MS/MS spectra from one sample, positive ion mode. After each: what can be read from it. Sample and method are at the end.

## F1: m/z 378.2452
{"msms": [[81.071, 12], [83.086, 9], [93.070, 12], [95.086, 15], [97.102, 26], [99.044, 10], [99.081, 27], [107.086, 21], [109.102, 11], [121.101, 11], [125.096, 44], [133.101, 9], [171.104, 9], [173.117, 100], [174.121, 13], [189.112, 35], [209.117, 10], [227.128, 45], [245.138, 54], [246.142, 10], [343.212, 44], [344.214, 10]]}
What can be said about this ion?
Low-mass fragments fit 125.096 C8H13O+, 121.101 C9H13+, 109.102 C8H13+, 107.086 C8H11+, 99.081 C6H11O+, 99.044 C5H7O2+, 97.102 C7H13+, 95.086 C7H11+, 93.070 C7H9+, 83.086 C6H11+, 81.071 C6H9+. No formula scored well. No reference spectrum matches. Elutes at 4.6 min.

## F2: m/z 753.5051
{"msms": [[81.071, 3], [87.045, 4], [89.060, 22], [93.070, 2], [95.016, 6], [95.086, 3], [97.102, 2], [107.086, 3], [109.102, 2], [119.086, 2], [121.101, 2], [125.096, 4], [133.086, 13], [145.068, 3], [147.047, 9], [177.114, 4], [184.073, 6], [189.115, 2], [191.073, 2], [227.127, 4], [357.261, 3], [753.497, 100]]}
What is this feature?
Low-mass fragments fit 125.096 C8H13O+, 121.101 C9H13+, 119.086 C9H11+, 109.102 C8H13+, 107.086 C8H11+, 97.102 C7H13+, 95.086 C7H11+, 93.070 C7H9+, 89.060 C4H9O2+, 87.045 C4H7O2+, 81.071 C6H9+. Possible markers: 89.060 (polyethylene glycol unit). No formula scored well. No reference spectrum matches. Elutes at 5.3 min.

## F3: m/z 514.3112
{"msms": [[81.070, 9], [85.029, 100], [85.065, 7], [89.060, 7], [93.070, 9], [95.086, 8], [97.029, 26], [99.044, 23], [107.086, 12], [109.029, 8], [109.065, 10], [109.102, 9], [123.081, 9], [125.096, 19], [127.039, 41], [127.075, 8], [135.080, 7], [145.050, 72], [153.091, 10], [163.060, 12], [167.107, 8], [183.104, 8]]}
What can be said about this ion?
Low-mass fragments fit 127.075 C7H11O2+, 127.039 C6H7O3+, 125.096 C8H13O+, 123.081 C8H11O+, 109.102 C8H13+, 109.065 C7H9O+, 109.029 C6H5O2+, 107.086 C8H11+, 99.044 C5H7O2+, 97.029 C5H5O2+, 95.086 C7H11+, 93.070 C7H9+, 89.060 C4H9O2+, 85.065 C5H9O+, 85.029 C4H5O2+, 81.070 C6H9+. No formula scored well. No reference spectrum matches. Elutes at 4.3 min.

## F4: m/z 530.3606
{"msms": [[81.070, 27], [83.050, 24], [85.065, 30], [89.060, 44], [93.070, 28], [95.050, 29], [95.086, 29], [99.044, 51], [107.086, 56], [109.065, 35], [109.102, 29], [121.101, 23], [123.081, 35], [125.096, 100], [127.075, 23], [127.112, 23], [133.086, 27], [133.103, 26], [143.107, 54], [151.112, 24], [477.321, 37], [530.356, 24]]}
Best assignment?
Low-mass fragments fit 127.112 C8H15O+, 127.075 C7H11O2+, 125.096 C8H13O+, 123.081 C8H11O+, 121.101 C9H13+, 109.102 C8H13+, 109.065 C7H9O+, 107.086 C8H11+, 99.044 C5H7O2+, 95.086 C7H11+, 95.050 C6H7O+, 93.070 C7H9+, 89.060 C4H9O2+, 85.065 C5H9O+, 83.050 C5H7O+, 81.070 C6H9+. Possible markers: 89.060 (polyethylene glycol unit). No formula scored well. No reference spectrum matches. Elutes at 4.3 min.

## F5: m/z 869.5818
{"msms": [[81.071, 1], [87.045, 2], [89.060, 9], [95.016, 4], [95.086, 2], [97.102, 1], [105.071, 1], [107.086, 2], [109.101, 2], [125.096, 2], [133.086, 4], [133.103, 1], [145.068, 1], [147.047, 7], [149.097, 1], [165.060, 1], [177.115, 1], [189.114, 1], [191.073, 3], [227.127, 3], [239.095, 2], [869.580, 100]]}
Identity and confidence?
Composition C42H86NaO16+; not identified further. This ion alone may not settle the call. Elutes at 5.5 min.

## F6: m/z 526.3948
{"msms": [[85.102, 6, "C6H13+"], [87.045, 4], [89.060, 31, "C4H9O2+"], [133.086, 19], [177.112, 6, "C8H17O4+"], [227.200, 100, "C14H27O2+"], [228.204, 18]]}
Best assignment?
Likely CCCCCCCCCCCC(=O)OCCOCCOCCOCCOCCOCCOCCO or a close isomer (C26H52O9, [M+NH4]+). Class: Fatty Acyls. (p = 0.71). Elutes at 5.4 min.
Ranked candidates for C26H52O9 [M+NH4]+: CCCCCCCCCCCC(=O)OCCOCCOCCOCCOCCOCCOCCO (71%); none of these (29%)

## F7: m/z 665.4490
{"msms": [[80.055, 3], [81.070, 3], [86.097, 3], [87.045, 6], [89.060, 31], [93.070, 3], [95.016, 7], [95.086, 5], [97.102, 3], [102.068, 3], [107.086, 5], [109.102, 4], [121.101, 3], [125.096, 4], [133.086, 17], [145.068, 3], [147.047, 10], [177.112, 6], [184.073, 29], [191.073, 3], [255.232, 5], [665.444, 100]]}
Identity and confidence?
Low-mass fragments fit 125.096 C8H13O+, 121.101 C9H13+, 109.102 C8H13+, 107.086 C8H11+, 97.102 C7H13+, 95.086 C7H11+, 93.070 C7H9+, 89.060 C4H9O2+, 87.045 C4H7O2+, 86.097 C5H12N+, 81.070 C6H9+. Possible markers: 89.060 (polyethylene glycol unit). No formula scored well. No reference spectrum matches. Elutes at 5.4 min.

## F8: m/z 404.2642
{"msms": [[81.071, 20, "C6H9+"], [93.070, 23, "C7H9+"], [95.086, 100, "C7H11+"], [99.044, 15, "C5H7O2+"], [107.086, 19, "C8H11+"], [109.102, 68, "C8H13+"], [115.087, 15], [119.086, 15, "C9H11+"], [121.101, 14, "C9H13+"], [123.081, 16, "C8H11O+"], [125.096, 22, "C8H13O+"], [141.091, 16, "C8H13O2+"], [155.107, 20, "C9H15O2+"], [159.104, 23, "C11H13N+•"], [173.118, 34, "C9H17O3+"], [215.128, 69, "C11H19O4+"], [226.216, 18, "C14H28NO+"], [229.143, 87, "C12H21O4+"], [270.243, 52, "C16H32NO2+"], [271.246, 20], [369.227, 85, "C20H33O6+ (loss of H2O + NH3)"], [370.231, 25]]}
Annotation?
Ion formula probably C20H38NO7+. (p = 0.81). Elutes at 4.4 min.

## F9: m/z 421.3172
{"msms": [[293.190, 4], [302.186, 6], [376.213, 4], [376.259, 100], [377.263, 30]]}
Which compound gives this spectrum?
Mass differences fit C2H7N to 376.259. Formula candidates: C23H41N4O3+, score 0.11. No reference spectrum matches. Elutes at 4.7 min.

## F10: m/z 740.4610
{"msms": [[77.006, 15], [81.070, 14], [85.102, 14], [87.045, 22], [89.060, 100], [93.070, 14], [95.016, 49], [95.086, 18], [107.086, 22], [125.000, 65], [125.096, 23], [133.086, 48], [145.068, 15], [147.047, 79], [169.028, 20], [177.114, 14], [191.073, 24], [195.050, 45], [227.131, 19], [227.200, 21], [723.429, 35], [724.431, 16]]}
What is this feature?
Low-mass fragments fit 125.096 C8H13O+, 107.086 C8H11+, 95.086 C7H11+, 93.070 C7H9+, 89.060 C4H9O2+, 87.045 C4H7O2+, 85.102 C6H13+, 81.070 C6H9+. Possible markers: 89.060 (polyethylene glycol unit). No formula scored well. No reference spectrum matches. Elutes at 5.0 min.

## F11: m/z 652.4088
{"msms": [[81.070, 21, "C6H9+"], [85.102, 22, "C6H13+"], [87.045, 21, "C4H7O2+"], [89.060, 100], [93.070, 22, "C7H9+"], [95.016, 34], [95.086, 28, "C7H11+"], [97.102, 25, "C7H13+"], [107.086, 34, "C8H11+"], [109.102, 23, "C8H13+"], [123.081, 22, "C8H11O+"], [125.000, 87], [125.096, 48, "C8H13O+"], [133.086, 49], [147.047, 70], [169.028, 28], [184.073, 27, "C9H12O4+•"], [189.114, 26, "C12H15NO+•"], [195.050, 49, "C6H11O7+"], [227.128, 43, "C12H19O4+"], [635.378, 68, "C35H55O10+ (loss of NH3)"], [636.381, 29]]}
Annotation?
Ion formula probably C35H58NO10+. The call may need more than this one scan. (p = 0.53). Elutes at 5.0 min.

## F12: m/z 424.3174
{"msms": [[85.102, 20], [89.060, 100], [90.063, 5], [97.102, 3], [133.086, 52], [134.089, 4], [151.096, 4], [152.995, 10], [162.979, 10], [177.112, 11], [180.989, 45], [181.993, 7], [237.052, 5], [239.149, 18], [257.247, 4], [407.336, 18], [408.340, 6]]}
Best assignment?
Low-mass fragments fit 89.060 C4H9O2+, 85.102 C6H13+. Possible markers: 89.060 (polyethylene glycol unit). No formula scored well. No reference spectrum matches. Elutes at 5.5 min.

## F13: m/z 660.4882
{"msms": [[83.086, 3], [85.102, 23, "C6H13+"], [87.045, 10, "C4H7O2+"], [89.060, 100, "C4H9O2+"], [90.064, 5], [117.091, 9, "C6H13O2+"], [133.086, 53], [134.089, 4], [141.164, 3], [177.112, 18, "C8H17O4+"], [185.190, 3], [221.138, 4], [229.216, 8, "C14H29O2+"], [273.242, 5, "C16H33O3+"], [643.464, 4]]}
Identity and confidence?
[M+NH4]+ of C32H66O12; a weak lead is CCCCCCCCCCOCCOCCOCCOCCOCCOCCOCCOCCOCCOCCOCCO or something close to it. Class: Organooxygen compounds. (p = 0.58). Elutes at 5.3 min.
Ranked candidates for C32H66O12 [M+NH4]+: CCCCCCCCCCOCCOCCOCCOCCOCCOCCOCCOCCOCCOCCOCCO (58%); none of these (42%)

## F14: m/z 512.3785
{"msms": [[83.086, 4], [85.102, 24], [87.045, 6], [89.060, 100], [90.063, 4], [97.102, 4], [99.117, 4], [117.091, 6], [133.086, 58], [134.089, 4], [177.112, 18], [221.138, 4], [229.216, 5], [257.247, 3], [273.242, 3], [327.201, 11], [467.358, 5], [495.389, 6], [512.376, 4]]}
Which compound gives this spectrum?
Low-mass fragments fit 117.091 C6H13O2+, 89.060 C4H9O2+, 87.045 C4H7O2+, 85.102 C6H13+. Possible markers: 89.060 (polyethylene glycol unit). Formula candidates: C25H54NO9+, score 0.45. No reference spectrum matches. Elutes at 5.5 min.

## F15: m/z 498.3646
{"msms": [[87.045, 4], [89.060, 12, "C4H9O2+"], [133.086, 7], [199.169, 100, "C12H23O2+"], [200.173, 15]]}
Which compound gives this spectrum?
Likely CCCCCCCCCC(=O)OCCOCCOCCOCCOCCOCCOCCO (C24H48O9, [M+NH4]+). Class: Fatty Acyls. (p = 0.72). Elutes at 5.1 min.
Ranked candidates for C24H48O9 [M+NH4]+: CCCCCCCCCC(=O)OCCOCCOCCOCCOCCOCCOCCO (72%); none of these (28%)

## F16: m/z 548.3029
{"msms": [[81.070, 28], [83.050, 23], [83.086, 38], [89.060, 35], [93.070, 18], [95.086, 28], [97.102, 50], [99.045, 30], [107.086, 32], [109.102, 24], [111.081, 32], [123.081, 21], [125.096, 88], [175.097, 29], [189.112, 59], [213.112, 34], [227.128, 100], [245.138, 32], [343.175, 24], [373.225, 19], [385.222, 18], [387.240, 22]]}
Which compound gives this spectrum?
Low-mass fragments fit 125.096 C8H13O+, 123.081 C8H11O+, 111.081 C7H11O+, 109.102 C8H13+, 107.086 C8H11+, 99.045 C5H7O2+, 97.102 C7H13+, 95.086 C7H11+, 93.070 C7H9+, 89.060 C4H9O2+, 83.086 C6H11+, 83.050 C5H7O+, 81.070 C6H9+. Possible markers: 89.060 (polyethylene glycol unit). No formula scored well. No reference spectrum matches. Elutes at 4.6 min.

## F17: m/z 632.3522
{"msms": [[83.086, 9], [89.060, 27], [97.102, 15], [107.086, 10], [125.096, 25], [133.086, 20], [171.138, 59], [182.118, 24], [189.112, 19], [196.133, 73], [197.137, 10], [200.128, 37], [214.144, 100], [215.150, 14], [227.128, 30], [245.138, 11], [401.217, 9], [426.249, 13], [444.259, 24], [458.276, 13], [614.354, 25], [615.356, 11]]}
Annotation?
Low-mass fragments fit 125.096 C8H13O+, 107.086 C8H11+, 97.102 C7H13+, 89.060 C4H9O2+, 83.086 C6H11+. Possible markers: 89.060 (polyethylene glycol unit). No formula scored well. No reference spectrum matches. Elutes at 4.3 min.

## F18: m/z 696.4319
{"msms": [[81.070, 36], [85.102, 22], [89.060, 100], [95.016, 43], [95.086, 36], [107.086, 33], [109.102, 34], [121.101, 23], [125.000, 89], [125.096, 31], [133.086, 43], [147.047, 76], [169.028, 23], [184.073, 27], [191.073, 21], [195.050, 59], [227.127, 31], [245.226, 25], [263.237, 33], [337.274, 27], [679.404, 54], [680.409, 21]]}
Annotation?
Mass differences fit NH3 to 679.404. Low-mass fragments fit 125.096 C8H13O+, 121.101 C9H13+, 109.102 C8H13+, 107.086 C8H11+, 95.086 C7H11+, 89.060 C4H9O2+, 85.102 C6H13+, 81.070 C6H9+. Possible markers: 89.060 (polyethylene glycol unit). No formula scored well. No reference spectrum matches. Elutes at 5.0 min.

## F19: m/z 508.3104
{"msms": [[81.071, 16, "C6H9+"], [89.060, 15, "C4H9O2+"], [93.070, 15, "C7H9+"], [95.050, 17, "C6H7O+"], [95.086, 20, "C7H11+"], [99.044, 22, "C5H7O2+"], [101.060, 20, "C5H9O2+"], [107.086, 22, "C8H11+"], [109.065, 16, "C7H9O+"], [111.044, 45, "C6H7O2+"], [121.101, 15, "C9H13+"], [123.081, 16, "C8H11O+"], [125.096, 21, "C8H13O+"], [129.055, 61, "C6H9O3+"], [147.065, 34, "C6H11O4+"], [183.102, 80, "C10H15O3+"], [201.112, 80, "C10H17O4+"], [255.158, 26, "C14H23O4+"], [273.169, 100, "C14H25O5+"], [274.173, 22], [401.216, 21], [473.275, 17, "C24H41O9+ (loss of H2O + NH3)"]]}
Best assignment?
Likely formula C24H42O10 ([M+NH4]+, ion C24H46NO10+). A better scan would help confirm this. (p = 0.81). Elutes at 4.3 min.
Ranked candidates for C24H42O10 [M+NH4]+: O=C(CCCCC(=O)OCCCCOC(=O)CCCCC(=O)OCCCCO)OCCCCO (33%); none of these (67%)

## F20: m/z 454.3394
{"msms": [[85.102, 3], [87.045, 4, "C4H7O2+"], [89.060, 16, "C4H9O2+"], [95.086, 3], [133.086, 8], [199.169, 100, "C12H23O2+"], [200.173, 15], [454.340, 6, "precursor"]]}
What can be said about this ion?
Tentatively CCCCCCCCCC(=O)OCCOCCOCCOCCOCCOCCO (C22H44O8, [M+NH4]+). Class: Fatty Acyls. (p = 0.53). Elutes at 5.1 min.
Ranked candidates for C22H44O8 [M+NH4]+: CCCCCCCCCC(=O)OCCOCCOCCOCCOCCOCCO (53%); none of these (47%)

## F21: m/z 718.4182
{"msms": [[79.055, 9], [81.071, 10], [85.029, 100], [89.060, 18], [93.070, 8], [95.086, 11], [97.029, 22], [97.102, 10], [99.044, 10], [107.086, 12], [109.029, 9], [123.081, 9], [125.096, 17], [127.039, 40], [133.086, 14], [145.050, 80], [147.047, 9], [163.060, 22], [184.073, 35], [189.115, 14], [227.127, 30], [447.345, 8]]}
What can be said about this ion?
Low-mass fragments fit 127.039 C6H7O3+, 125.096 C8H13O+, 123.081 C8H11O+, 109.029 C6H5O2+, 107.086 C8H11+, 99.044 C5H7O2+, 97.102 C7H13+, 97.029 C5H5O2+, 95.086 C7H11+, 93.070 C7H9+, 89.060 C4H9O2+, 85.029 C4H5O2+, 81.071 C6H9+, 79.055 C6H7+. Possible markers: 89.060 (polyethylene glycol unit). Formula candidates: C39H60NO11+, score 0.13. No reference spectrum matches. Elutes at 4.7 min.

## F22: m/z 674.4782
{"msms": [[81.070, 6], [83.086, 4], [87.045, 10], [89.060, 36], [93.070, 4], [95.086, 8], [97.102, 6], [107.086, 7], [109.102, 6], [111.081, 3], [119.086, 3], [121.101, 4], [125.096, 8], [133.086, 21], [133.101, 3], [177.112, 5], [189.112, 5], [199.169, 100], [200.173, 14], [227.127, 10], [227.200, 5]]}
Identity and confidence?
Low-mass fragments fit 125.096 C8H13O+, 109.102 C8H13+, 107.086 C8H11+, 97.102 C7H13+, 95.086 C7H11+, 89.060 C4H9O2+, 87.045 C4H7O2+, 81.070 C6H9+. Possible markers: 89.060 (polyethylene glycol unit). No formula scored well. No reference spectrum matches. Elutes at 5.1 min.

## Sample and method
Listed for the study as a whole: Homo sapiens, environmental samples
MS platform: Orbitrap (Q-Exactive)
Study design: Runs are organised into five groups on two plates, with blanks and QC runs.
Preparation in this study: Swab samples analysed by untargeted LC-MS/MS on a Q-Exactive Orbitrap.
Material: swab
Accession: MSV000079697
